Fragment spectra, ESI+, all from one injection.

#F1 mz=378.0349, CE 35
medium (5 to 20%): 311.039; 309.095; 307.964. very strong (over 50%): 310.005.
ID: Likely inorganic or metal-containing ion. A better scan would help confirm this. Confidence 0.78. Retention 841 s.

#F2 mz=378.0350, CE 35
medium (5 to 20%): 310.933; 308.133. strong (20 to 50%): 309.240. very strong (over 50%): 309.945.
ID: Likely inorganic or metal-containing ion. Confidence 0.65. Retention 847 s.

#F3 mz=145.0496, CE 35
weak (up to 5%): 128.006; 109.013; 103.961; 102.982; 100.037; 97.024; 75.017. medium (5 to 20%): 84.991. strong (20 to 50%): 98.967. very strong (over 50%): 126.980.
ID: Best ion formula, uncertain: C6H9O4+. A better scan would help confirm this. Some main peaks are unassigned, so the spectrum may be mixed. Retention 838 s.

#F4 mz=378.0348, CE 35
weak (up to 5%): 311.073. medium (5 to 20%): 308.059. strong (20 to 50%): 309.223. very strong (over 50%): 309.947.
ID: Likely inorganic or metal-containing ion. Confidence 0.80. Retention 826 s.

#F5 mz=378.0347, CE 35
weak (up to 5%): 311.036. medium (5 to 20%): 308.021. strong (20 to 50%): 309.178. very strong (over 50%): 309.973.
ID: Likely inorganic or metal-containing ion. A better scan would help confirm this. Confidence 0.78. Retention 853 s.

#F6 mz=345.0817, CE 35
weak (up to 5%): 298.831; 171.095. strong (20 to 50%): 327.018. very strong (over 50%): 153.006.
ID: Composition C14H17O10+; not identified further. A better scan would help confirm this. Some main peaks are unassigned, so the spectrum may be mixed. Retention 850 s.

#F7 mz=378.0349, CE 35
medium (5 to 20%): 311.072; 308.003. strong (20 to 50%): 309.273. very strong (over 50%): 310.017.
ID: Likely inorganic or metal-containing ion. A better scan would help confirm this. Confidence 0.78. Retention 839 s.

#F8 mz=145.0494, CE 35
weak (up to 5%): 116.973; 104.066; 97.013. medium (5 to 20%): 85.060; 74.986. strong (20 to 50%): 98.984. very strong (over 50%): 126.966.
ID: Best ion formula, uncertain: C6H9O4+. A better scan would help confirm this. Some main peaks are unassigned, so the spectrum may be mixed. Retention 833 s.

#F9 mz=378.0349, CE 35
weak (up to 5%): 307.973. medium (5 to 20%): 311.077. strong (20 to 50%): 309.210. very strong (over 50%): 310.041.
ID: Likely inorganic or metal-containing ion. A better scan would help confirm this. Confidence 0.78. Retention 857 s.

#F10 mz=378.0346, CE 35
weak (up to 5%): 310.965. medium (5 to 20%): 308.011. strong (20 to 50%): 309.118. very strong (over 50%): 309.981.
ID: Likely inorganic or metal-containing ion. A better scan would help confirm this. Confidence 0.78. Retention 832 s.

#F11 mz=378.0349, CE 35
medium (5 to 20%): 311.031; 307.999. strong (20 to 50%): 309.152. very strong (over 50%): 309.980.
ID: Likely inorganic or metal-containing ion. A better scan would help confirm this. Confidence 0.78. Retention 822 s.

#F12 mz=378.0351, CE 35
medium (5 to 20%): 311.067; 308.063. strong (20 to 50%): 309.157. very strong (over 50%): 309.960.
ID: Likely inorganic or metal-containing ion. A better scan would help confirm this. Confidence 0.78. Retention 851 s.

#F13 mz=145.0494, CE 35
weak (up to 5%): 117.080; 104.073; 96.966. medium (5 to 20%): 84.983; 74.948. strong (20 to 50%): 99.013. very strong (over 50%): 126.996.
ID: Best ion formula, uncertain: C6H9O4+. A better scan would help confirm this. Some main peaks are unassigned, so the spectrum may be mixed. Retention 836 s.

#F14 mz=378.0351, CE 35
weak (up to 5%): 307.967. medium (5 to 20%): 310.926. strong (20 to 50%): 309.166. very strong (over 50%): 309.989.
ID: Likely inorganic or metal-containing ion. Confidence 0.80. Retention 849 s.

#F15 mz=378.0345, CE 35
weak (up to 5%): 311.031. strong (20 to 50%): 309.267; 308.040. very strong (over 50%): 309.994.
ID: Likely inorganic or metal-containing ion. A better scan would help confirm this. Confidence 0.78. Retention 836 s.

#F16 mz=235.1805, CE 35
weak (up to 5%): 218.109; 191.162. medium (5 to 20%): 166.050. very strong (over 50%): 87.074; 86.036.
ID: Best ion formula, uncertain: C14H23N2O+. Some main peaks are unassigned, so the spectrum may be mixed. Retention 838 s.

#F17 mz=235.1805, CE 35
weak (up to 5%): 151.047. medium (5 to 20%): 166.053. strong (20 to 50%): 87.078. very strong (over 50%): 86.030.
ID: Best ion formula, uncertain: C14H23N2O+. Some main peaks are unassigned, so the spectrum may be mixed. Retention 844 s.

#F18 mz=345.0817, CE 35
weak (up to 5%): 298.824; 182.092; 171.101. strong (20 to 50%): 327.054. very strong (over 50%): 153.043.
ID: Best ion formula, uncertain: C14H17O10+. A better scan would help confirm this. Some main peaks are unassigned, so the spectrum may be mixed. Retention 856 s.

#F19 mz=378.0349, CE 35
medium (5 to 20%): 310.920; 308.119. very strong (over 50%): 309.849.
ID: Likely inorganic or metal-containing ion. A better scan would help confirm this. Confidence 0.78. Retention 858 s.

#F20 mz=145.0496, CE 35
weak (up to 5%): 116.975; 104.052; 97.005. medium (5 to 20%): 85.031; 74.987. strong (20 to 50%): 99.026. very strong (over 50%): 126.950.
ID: Best ion formula, uncertain: C6H9O4+. Some main peaks are unassigned, so the spectrum may be mixed. Retention 840 s.

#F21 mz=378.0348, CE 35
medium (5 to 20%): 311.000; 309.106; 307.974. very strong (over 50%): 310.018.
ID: Likely inorganic or metal-containing ion. A better scan would help confirm this. Confidence 0.78. Retention 828 s.

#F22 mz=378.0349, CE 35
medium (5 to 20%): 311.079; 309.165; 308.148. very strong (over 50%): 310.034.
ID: Likely inorganic or metal-containing ion. A better scan would help confirm this. Confidence 0.78. Retention 862 s.

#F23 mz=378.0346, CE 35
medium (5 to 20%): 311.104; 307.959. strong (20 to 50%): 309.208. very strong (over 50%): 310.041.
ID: Likely inorganic or metal-containing ion. A better scan would help confirm this. Confidence 0.78. Retention 834 s.

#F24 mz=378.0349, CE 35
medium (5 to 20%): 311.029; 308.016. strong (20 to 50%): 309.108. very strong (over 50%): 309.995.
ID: Likely inorganic or metal-containing ion. A better scan would help confirm this. Confidence 0.78. Retention 843 s.

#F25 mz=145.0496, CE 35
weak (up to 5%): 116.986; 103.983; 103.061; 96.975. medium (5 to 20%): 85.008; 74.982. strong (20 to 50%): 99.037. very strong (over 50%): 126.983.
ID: Composition C6H9O4+; not identified further. Some main peaks are unassigned, so the spectrum may be mixed. Retention 842 s.

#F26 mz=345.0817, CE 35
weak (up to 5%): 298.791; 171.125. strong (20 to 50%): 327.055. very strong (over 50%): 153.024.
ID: Best ion formula, uncertain: C14H17O10+. A better scan would help confirm this. Some main peaks are unassigned, so the spectrum may be mixed. Retention 849 s.

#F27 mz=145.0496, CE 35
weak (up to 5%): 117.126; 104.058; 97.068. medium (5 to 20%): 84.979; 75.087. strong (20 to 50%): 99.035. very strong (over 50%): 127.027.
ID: Best ion formula, uncertain: C6H9O4+. A better scan would help confirm this. Some main peaks are unassigned, so the spectrum may be mixed. Retention 857 s.

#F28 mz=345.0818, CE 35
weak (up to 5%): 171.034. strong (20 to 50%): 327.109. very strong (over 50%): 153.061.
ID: Best ion formula, uncertain: C14H17O10+. A better scan would help confirm this. Retention 848 s.

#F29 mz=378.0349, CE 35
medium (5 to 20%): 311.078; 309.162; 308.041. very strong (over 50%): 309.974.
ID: Likely inorganic or metal-containing ion. A better scan would help confirm this. Confidence 0.78. Retention 855 s.

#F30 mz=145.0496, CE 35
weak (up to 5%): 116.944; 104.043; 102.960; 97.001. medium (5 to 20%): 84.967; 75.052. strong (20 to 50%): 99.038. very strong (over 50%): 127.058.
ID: Best ion formula, uncertain: C6H9O4+. A better scan would help confirm this. Some main peaks are unassigned, so the spectrum may be mixed. Retention 846 s.

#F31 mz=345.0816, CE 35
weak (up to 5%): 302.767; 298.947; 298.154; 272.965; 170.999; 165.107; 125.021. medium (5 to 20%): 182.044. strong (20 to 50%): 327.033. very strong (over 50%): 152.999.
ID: Best ion formula, uncertain: C14H17O10+. A better scan would help confirm this. Some main peaks are unassigned, so the spectrum may be mixed. Retention 859 s.

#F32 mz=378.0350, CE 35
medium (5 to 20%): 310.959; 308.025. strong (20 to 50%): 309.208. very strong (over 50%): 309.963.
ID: Likely inorganic or metal-containing ion. A better scan would help confirm this. Confidence 0.78. Retention 837 s.

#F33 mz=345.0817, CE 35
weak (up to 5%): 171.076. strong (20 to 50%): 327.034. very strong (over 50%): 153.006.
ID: Best ion formula, uncertain: C14H17O10+. A better scan would help confirm this. Some main peaks are unassigned, so the spectrum may be mixed. Retention 854 s.

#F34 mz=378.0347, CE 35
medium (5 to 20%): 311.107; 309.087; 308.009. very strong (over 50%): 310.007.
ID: Likely inorganic or metal-containing ion. A better scan would help confirm this. Confidence 0.78. Retention 860 s.

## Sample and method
Listed for the study as a whole: Jatropha curcas, blank sample
Mass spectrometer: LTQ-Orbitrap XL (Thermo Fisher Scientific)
Sample: dev stage: stage 3; isolate: KDRI2022_SE15_JC0003; organism: Jatropha curcas
Title: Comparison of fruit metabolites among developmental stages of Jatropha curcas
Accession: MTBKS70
